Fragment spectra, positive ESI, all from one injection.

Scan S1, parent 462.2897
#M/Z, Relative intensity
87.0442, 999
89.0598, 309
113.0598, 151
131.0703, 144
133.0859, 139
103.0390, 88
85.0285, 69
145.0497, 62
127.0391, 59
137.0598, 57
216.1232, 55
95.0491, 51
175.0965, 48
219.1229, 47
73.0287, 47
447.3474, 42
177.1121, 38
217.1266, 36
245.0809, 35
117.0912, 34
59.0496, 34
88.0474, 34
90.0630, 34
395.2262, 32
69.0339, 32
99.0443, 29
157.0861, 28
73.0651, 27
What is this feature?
C19H44NO11+; most likely C19H40O11 as [M+NH4]+. No structure assigned. Class: Organooxygen compounds. Eluted at 1.9 min.
Fragment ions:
  219.1229 C10H19O5+
  216.1232 C10H18NO4+
  175.0965 C8H15O4+
  145.0497 C6H9O4+
  137.0598 C8H9O2+
  133.0859 C6H13O3+
  131.0703 C6H11O3+
  127.0391 C6H7O3+
  113.0598 C6H9O2+
  103.0390 C4H7O3+
  95.0491 C6H7O+
  89.0598 C4H9O2+
  87.0442 C4H7O2+
  85.0285 C4H5O2+
  73.0287 C3H5O2+
Possible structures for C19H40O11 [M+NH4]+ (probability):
  COC(O)COCCOCCOCCOCCOCCOCCOCCOCCO (0.18)
  OCCOCCOCCOCCOCCOCCOCCOCCOCCOCO (0.05)
  other (0.77)

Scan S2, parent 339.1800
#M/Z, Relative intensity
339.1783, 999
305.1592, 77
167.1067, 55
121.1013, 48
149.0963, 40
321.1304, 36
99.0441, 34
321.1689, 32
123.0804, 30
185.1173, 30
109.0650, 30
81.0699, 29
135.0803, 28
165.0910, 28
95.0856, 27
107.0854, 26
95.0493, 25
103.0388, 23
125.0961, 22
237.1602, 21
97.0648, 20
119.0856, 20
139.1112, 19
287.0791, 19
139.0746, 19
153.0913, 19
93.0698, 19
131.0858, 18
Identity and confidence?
Losses from the precursor: H2O to 321.1689. By mass alone: 131.0858 C10H11+, 119.0856 C9H11+, 107.0854 C8H11+, 103.0388 C4H7O3+, 95.0856 C7H11+, 93.0698 C7H9+, 81.0699 C6H9+. Eluted at 1.9 min.

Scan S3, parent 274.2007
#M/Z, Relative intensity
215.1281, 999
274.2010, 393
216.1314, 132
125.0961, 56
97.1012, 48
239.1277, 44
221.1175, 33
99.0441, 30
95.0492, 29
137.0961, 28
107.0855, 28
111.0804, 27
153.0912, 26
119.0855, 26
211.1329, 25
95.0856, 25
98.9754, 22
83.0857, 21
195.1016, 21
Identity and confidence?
C14H28NO4+; most likely C14H28NO4 as [M]+. No structure assigned. Eluted at 2.0 min.
Fragment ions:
  274.2010 precursor
  215.1281 C11H19O4+ (C3H9N lost)
  125.0961 C8H13O+ (C6H15NO3 lost)
  97.1012 C7H13+ (C7H15NO4 lost)
Possible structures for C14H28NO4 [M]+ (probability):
  2-(8-carboxyoctanoyloxy)ethyl-trimethylazanium, C[N+](C)(C)CCOC(=O)CCCCCCCC(=O)O (in silico) (0.11)
  other (0.89)

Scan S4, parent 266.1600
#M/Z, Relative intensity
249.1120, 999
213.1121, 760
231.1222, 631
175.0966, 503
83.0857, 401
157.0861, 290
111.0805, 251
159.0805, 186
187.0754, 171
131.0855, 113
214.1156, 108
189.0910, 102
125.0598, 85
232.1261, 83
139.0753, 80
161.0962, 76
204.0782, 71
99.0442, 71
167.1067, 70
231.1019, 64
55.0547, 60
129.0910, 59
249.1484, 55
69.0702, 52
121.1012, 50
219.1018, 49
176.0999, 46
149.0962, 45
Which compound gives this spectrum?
Ion formula C11H24NO6+; adduct and structure open. Class: Hydroxy acids and derivatives. Eluted at 2.0 min.
Fragment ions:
  231.1222 C11H19O5+ (H2O + NH3 lost)
  213.1121 C11H17O4+ (2 H2O + NH3 lost)
  175.0966 C8H15O4+ (C3H9NO2 lost)
  167.1067 C10H15O2+ (CH9NO4 lost)
  157.0861 C8H13O3+ (C3H11NO3 lost)
  149.0962 C10H13O+ (CH11NO5 lost)
  139.0753 C8H11O2+ (C3H13NO4 lost)
  131.0855 C10H11+ (CH13NO6 lost)
  129.0910 C7H13O2+ (C4H11NO4 lost)
  125.0598 C7H9O2+ (C4H15NO4 lost)
  111.0805 C7H11O+ (C4H13NO5 lost)
  99.0442 C5H7O2+ (C6H17NO4 lost)
  83.0857 C6H11+ (C5H13NO6 lost)
  69.0702 C5H9+ (C6H15NO6 lost)
  55.0547 C4H7+

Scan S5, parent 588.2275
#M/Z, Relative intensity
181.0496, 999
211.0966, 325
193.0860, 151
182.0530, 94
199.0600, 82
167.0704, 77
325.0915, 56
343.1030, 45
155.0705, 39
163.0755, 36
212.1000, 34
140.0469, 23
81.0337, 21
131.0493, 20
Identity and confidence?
C26H38NO14+; most likely C26H34O14 as [M+NH4]+. No structure assigned. Eluted at 2.0 min.
Fragment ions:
  343.1030 C15H19O9+
  325.0915 C15H17O8+
  211.0966 C11H15O4+
  199.0600 C9H11O5+
  193.0860 C11H13O3+
  181.0496 C9H9O4+
  167.0704 C9H11O3+

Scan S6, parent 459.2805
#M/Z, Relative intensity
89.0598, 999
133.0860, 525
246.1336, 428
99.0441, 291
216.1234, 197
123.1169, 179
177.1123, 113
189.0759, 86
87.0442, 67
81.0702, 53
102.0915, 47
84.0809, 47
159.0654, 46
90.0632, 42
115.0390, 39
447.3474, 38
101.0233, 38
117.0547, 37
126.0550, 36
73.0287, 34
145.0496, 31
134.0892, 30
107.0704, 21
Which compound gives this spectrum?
Likely decaethylene glycol, OCCOCCOCCOCCOCCOCCOCCOCCOCCOCCO (C20H42O11, [M+H]+). Eluted at 2.0 min.
Fragment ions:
  189.0759 C8H13O5+
  177.1123 C8H17O4+ (piece *CCOCCOCCOCCO)
  159.0654 C7H11O4+
  133.0860 C6H13O3+ (piece *CCOCCOCCO)
  123.1169 C9H15+
  99.0441 C5H7O2+
  89.0598 C4H9O2+ (piece *CCOCCO)
  87.0442 C4H7O2+
  81.0702 C6H9+
Possible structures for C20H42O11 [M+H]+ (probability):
  decaethylene glycol, OCCOCCOCCOCCOCCOCCOCCOCCOCCOCCO (0.75)
  other (0.25)

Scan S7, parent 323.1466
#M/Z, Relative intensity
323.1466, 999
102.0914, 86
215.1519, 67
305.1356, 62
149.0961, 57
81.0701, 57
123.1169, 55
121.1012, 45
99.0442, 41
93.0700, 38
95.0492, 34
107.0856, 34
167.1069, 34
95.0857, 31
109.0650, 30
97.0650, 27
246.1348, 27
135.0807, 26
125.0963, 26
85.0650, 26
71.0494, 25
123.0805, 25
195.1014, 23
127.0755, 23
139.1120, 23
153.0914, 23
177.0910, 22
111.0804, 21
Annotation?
C15H24NaO6+; most likely C15H24O6 as [M+Na]+. No structure assigned. This scan alone may not settle the call. Eluted at 2.0 min.
Fragment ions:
  323.1466 precursor
  305.1356 C15H22NaO5+ (H2O lost)
  195.1014 C11H15O3+ (C4H9NaO3 lost)
  177.0910 C11H13O2+ (C4H11NaO4 lost)
  167.1069 C10H15O2+ (C5H9NaO4 lost)
  153.0914 C9H13O2+ (C6H11NaO4 lost)
  149.0961 C10H13O+ (C5H11NaO5 lost)
  139.1120 C9H15O+ (C6H9NaO5 lost)
  135.0807 C9H11O+ (C6H13NaO5 lost)
  127.0755 C7H11O2+ (C8H13NaO4 lost)
  125.0963 C8H13O+ (C7H11NaO5 lost)
  123.1169 C9H15+
  111.0804 C7H11O+
  109.0650 C7H9O+
  107.0856 C8H11+
  99.0442 C5H7O2+
  97.0650 C6H9O+
  95.0857 C7H11+
  95.0492 C6H7O+
  93.0700 C7H9+
  85.0650 C5H9O+
  81.0701 C6H9+
  71.0494 C4H7O+

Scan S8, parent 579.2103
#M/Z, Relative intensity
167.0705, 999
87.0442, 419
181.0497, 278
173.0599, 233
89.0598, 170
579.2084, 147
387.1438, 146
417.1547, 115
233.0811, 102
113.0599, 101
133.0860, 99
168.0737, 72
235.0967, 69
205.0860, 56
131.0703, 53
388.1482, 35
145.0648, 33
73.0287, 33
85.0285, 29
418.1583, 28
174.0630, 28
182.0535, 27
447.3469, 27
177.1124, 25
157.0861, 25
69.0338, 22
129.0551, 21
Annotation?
Best ion formula, uncertain: C28H35O13+. Eluted at 2.0 min.
Fragment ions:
  579.2084 precursor
  417.1547 C22H25O8+ (C6H10O5 lost)
  387.1438 C21H23O7+ (C7H12O6 lost)
  235.0967 C13H15O4+
  233.0811 C13H13O4+
  205.0860 C12H13O3+
  181.0497 C9H9O4+
  173.0599 C11H9O2+
  167.0705 C9H11O3+
  133.0860 C6H13O3+
  131.0703 C6H11O3+
  113.0599 C6H9O2+
  89.0598 C4H9O2+
  87.0442 C4H7O2+

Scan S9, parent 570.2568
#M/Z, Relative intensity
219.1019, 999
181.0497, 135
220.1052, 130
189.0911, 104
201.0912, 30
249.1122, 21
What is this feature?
[M+NH4]+ of C27H36O12; a weak lead is 5'-Methoxyisolariciresinol 3alpha-O-beta-glucopyranoside, COc1cc2c(cc1O)C(c1cc(OC)c(O)c(OC)c1)C(COC1OC(CO)C(O)C(O)C1O)C(CO)C2 or something close to it. Eluted at 2.0 min.
Fragment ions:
  219.1019 C13H15O3+
  189.0911 C12H13O2+
  181.0497 C9H9O4+
Possible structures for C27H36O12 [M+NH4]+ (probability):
  5'-Methoxyisolariciresinol 3alpha-O-beta-glucopyranoside, COc1cc2c(cc1O)C(c1cc(OC)c(O)c(OC)c1)C(COC1OC(CO)C(O)C(O)C1O)C(CO)C2 (0.18)
  Lyoniside, COc1cc(C2c3c(cc(OC)c(O)c3OC)CC(CO)C2COC2OCC(O)C(O)C2O)cc(OC)c1O (0.13)
  other (0.69)

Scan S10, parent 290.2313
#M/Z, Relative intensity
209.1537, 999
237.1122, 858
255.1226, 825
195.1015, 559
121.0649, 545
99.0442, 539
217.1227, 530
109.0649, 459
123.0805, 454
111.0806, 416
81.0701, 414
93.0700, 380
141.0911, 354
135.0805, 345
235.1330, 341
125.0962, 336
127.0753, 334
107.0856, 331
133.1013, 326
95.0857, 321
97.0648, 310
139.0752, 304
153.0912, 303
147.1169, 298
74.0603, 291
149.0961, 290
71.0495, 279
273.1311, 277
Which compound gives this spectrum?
Best ion formula, uncertain: C15H32NO4+. Eluted at 2.0 min.
Fragment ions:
  209.1537 C13H21O2+ (C2H11NO2 lost)
  153.0912 C9H13O2+ (C6H19NO2 lost)
  149.0961 C10H13O+ (C5H19NO3 lost)
  147.1169 C11H15+ (C4H17NO4 lost)
  141.0911 C8H13O2+ (C7H19NO2 lost)
  139.0752 C8H11O2+ (C7H21NO2 lost)
  135.0805 C9H11O+ (C6H21NO3 lost)
  133.1013 C10H13+ (C5H19NO4 lost)
  127.0753 C7H11O2+ (C8H21NO2 lost)
  125.0962 C8H13O+ (C7H19NO3 lost)
  121.0649 C8H9O+ (C7H23NO3 lost)
  111.0806 C7H11O+ (C8H21NO3 lost)
  109.0649 C7H9O+ (C8H23NO3 lost)
  107.0856 C8H11+ (C7H21NO4 lost)
  99.0442 C5H7O2+ (C10H25NO2 lost)
  97.0648 C6H9O+ (C9H23NO3 lost)
  95.0857 C7H11+ (C8H21NO4 lost)
  93.0700 C7H9+ (C8H23NO4 lost)
  81.0701 C6H9+
  71.0495 C4H7O+

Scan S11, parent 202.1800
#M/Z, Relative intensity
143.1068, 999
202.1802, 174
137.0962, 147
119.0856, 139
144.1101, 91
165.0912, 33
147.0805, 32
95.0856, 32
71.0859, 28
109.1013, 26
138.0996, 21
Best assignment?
[M]+ of C11H24NO2; best candidate, uncertain: Hexanoylcholine, CCCCCC(=O)OCC[N+](C)(C)C. Class: Organonitrogen compounds. This scan alone may not settle the call. Eluted at 2.0 min.
Fragment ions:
  202.1802 precursor
  143.1068 C8H15O2+ (C3H9N lost)
Possible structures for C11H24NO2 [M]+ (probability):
  Hexanoylcholine, CCCCCC(=O)OCC[N+](C)(C)C (0.55)
  other (0.45)

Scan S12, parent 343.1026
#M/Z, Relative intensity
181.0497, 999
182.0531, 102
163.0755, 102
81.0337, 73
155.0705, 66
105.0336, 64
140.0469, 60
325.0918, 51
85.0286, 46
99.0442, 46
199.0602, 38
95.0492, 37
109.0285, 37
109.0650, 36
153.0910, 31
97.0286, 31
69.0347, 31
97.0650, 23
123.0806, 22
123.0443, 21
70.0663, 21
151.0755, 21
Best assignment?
[M+H-H2O]+ of C15H20O10; a weak lead is COc1cc(C(=O)OCC2OC(O)C(O)C(O)C2O)cc(OC)c1O or something close to it. Eluted at 2.0 min.
Fragment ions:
  325.0918 C15H17O8+ (H2O lost)
  181.0497 C9H9O4+ (C6H10O5 lost)
  163.0755 C10H11O2+ (C5H8O7 lost)
  155.0705 C8H11O3+ (C7H8O6 lost)
  105.0336 C7H5O+
  99.0442 C5H7O2+
  85.0286 C4H5O2+
  81.0337 C5H5O+
Possible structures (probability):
  COc1cc(C(=O)OCC2OC(O)C(O)C(O)C2O)cc(OC)c1O as [M+H-H2O]+ (0.53)
  Benzoic acid + 1O, 2MeO, O-Hex, COc1cc(C(=O)OC2OC(CO)C(O)C(O)C2O)cc(OC)c1O as [M+H-H2O]+ (0.09)
  COc1cc2cc(OC)c1OC1OC(COC2=O)C(O)C(O)C1O as [M+H]+ (0.03)
  other (0.35)

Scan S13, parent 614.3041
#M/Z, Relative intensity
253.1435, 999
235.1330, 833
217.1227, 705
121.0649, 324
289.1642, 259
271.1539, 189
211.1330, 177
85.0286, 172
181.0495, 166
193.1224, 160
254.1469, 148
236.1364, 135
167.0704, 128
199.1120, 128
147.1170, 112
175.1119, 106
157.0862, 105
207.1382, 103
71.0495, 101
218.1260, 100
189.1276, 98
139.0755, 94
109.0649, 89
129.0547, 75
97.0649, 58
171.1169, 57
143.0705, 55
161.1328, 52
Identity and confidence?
[M+NH4]+ of C26H44O15; a weak lead is CC(CC=CCC(C)C(CC(=O)O)OC1OC(COC2OC(C)C(O)C(O)C2O)C(O)C(O)C1O)C(O)CC(=O)O or something close to it. Eluted at 2.1 min.
Fragment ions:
  289.1642 C14H25O6+
  271.1539 C14H23O5+
  253.1435 C14H21O4+
  235.1330 C14H19O3+
  217.1227 C14H17O2+
  211.1330 C12H19O3+
  207.1382 C13H19O2+
  199.1120 C14H15O+
  193.1224 C12H17O2+
  189.1276 C13H17O+
  181.0495 C9H9O4+
  175.1119 C12H15O+
  171.1169 C13H15+
  167.0704 C9H11O3+
  161.1328 C12H17+
  157.0862 C8H13O3+
  147.1170 C11H15+
  143.0705 C7H11O3+
  139.0755 C8H11O2+
  129.0547 C6H9O3+
  121.0649 C8H9O+
  109.0649 C7H9O+
  97.0649 C6H9O+
  85.0286 C4H5O2+
  71.0495 C4H7O+
Possible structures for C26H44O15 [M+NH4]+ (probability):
  CC(CC=CCC(C)C(CC(=O)O)OC1OC(COC2OC(C)C(O)C(O)C2O)C(O)C(O)C1O)C(O)CC(=O)O (0.11)
  other (0.89)

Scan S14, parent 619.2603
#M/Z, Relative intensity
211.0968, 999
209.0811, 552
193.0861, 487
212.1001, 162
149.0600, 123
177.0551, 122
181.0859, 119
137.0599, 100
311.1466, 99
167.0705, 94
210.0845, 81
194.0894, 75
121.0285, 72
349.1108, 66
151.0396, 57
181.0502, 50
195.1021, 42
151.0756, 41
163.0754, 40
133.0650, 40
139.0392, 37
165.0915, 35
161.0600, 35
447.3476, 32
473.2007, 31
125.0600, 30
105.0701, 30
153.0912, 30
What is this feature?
C26H44NaO15+; most likely C26H44O15 as [M+Na]+. No structure assigned. This ion alone may not settle the call. Eluted at 2.1 min.
Fragment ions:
  311.1466 C14H24NaO6+
  211.0968 C11H15O4+
  209.0811 C11H13O4+
  195.1021 C11H15O3+
  193.0861 C11H13O3+
  181.0859 C10H13O3+
  181.0502 C9H9O4+
  177.0551 C10H9O3+
  167.0705 C9H11O3+
  163.0754 C10H11O2+
  151.0756 C9H11O2+
  151.0396 C8H7O3+
  149.0600 C9H9O2+
  137.0599 C8H9O2+
  121.0285 C7H5O2+

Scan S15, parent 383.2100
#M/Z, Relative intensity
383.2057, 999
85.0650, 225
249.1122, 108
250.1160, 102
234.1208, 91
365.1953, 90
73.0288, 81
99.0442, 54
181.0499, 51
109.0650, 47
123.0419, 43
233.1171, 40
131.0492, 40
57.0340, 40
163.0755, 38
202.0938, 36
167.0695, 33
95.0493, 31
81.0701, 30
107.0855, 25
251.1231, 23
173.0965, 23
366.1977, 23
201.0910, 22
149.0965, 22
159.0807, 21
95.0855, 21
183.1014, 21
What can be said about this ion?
By mass alone: 107.0855 C8H11+, 95.0855 C7H11+, 81.0701 C6H9+, 73.0288 C3H5O2+, 57.0340 C3H5O+. Eluted at 2.1 min.

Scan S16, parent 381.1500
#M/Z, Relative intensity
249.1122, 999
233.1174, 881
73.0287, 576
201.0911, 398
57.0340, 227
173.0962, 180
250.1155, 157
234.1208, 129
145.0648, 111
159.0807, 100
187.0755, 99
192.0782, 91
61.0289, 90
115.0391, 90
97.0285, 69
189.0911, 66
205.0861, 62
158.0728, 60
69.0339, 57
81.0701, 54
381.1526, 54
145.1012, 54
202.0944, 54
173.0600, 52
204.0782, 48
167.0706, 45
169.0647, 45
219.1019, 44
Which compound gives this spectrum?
By mass alone: 145.1012 C11H13+, 115.0391 C5H7O3+, 81.0701 C6H9+, 73.0287 C3H5O2+, 61.0289 C2H5O2+, 57.0340 C3H5O+. Eluted at 2.1 min.

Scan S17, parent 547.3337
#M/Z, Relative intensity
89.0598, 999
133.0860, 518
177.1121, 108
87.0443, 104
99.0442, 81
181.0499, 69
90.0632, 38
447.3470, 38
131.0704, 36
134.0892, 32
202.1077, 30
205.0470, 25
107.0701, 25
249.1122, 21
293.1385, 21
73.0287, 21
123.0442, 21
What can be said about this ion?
Likely dodecaethylene glycol, OCCOCCOCCOCCOCCOCCOCCOCCOCCOCCOCCOCCO (C24H50O13, [M+H]+). Class: Organooxygen compounds. Eluted at 2.1 min.
Fragment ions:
  181.0499 C9H9O4+
  177.1121 C8H17O4+ (piece *CCOCCOCCOCCO)
  133.0860 C6H13O3+ (piece *CCOCCOCCO)
  99.0442 C5H7O2+
  89.0598 C4H9O2+ (piece *CCOCCO)
  87.0443 C4H7O2+
Possible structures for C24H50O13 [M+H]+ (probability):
  dodecaethylene glycol, OCCOCCOCCOCCOCCOCCOCCOCCOCCOCCOCCOCCO (0.82)
  other (0.18)

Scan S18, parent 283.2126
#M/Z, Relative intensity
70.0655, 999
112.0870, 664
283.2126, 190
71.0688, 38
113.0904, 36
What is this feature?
Tentative formulas, best first: C14H27N4O2+ 0.48. By mass alone: 70.0655 C4H8N+. Eluted at 2.1 min.

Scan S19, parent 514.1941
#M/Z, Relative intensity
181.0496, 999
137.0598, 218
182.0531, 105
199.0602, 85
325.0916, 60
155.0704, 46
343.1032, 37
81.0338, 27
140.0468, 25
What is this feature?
[M+NH4]+ of C23H28O12; a weak lead is COc1cc(CO)ccc1OC1OC(COC(=O)c2cc(OC)c(O)c(OC)c2)C(O)C(O)C1O or something close to it. Eluted at 2.1 min.
Fragment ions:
  325.0916 C15H17O8+ (C8H15NO4 lost)
  199.0602 C9H11O5+
  181.0496 C9H9O4+
  155.0704 C8H11O3+
  137.0598 C8H9O2+
Possible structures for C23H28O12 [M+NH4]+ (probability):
  COc1cc(CO)ccc1OC1OC(COC(=O)c2cc(OC)c(O)c(OC)c2)C(O)C(O)C1O (0.58)
  other (0.42)

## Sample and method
Sample origin: Homo sapiens
Instrument: Q Exactive
Sample metadata: method: C18 reverse phase, positive ESI, Q Exactive; material: arm skin swab; time: day 5; extract: ethanol-water (9:1)
